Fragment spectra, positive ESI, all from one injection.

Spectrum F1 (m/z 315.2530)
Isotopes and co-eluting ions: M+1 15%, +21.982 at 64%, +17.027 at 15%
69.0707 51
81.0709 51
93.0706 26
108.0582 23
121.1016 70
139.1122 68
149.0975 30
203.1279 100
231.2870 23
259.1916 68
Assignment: Likely Dibutyl sebacate, CCCCOC(=O)CCCCCCCCC(=O)OCCCC (C18H34O4, [M+H]+). Likely class: Fatty Acyls. Confidence 0.86. RT = 23 s Energy setting: 40.
Annotated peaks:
69.0707: C5H9+
81.0709: C6H9+
93.0706: C7H9+
108.0582: C7H8O+•
121.1016: C9H13+
139.1122: C9H15O+
149.0975: C10H13O+
259.1916: C14H27O4+ (*OC(=O)CCCCCCCCC(=O)OCCCC)
Candidates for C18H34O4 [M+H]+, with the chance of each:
Dibutyl sebacate, CCCCOC(=O)CCCCCCCCC(=O)OCCCC 0.86
none of these 0.14

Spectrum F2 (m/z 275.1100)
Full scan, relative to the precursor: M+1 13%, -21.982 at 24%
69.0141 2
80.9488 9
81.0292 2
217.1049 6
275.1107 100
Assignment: Ion formula probably C10H20NaO7+. A better scan would help confirm this. RT = 24 s Energy setting: 40.

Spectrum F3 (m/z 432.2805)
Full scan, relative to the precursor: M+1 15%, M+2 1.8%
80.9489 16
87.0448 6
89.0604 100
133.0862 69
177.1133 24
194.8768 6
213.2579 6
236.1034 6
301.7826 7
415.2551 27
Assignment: Likely Nonaethylene glycol, OCCOCCOCCOCCOCCOCCOCCOCCOCCO (C18H38O10, [M+NH4]+). Likely class: Organooxygen compounds. Confidence 0.86. RT = 24 s Energy setting: 40.
Annotated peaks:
87.0448: C4H7O2+
89.0604: C4H9O2+ (*CCOCCO)
133.0862: C6H13O3+ (*CCOCCOCCO)
177.1133: C8H17O4+ (*CCOCCOCCOCCO)
415.2551: C18H39O10+
Candidates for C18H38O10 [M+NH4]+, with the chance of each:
Nonaethylene glycol, OCCOCCOCCOCCOCCOCCOCCOCCOCCO 0.86
none of these 0.14

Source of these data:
Organism or sample type: Homo sapiens; Rickettsia parkeri
MS platform: Thermo Q Exactive HF hybrid Orbitrap
Treatment: Rickettsia parkeri infection
Strain: A549
Time: 4 days
Material: A549 cells
Data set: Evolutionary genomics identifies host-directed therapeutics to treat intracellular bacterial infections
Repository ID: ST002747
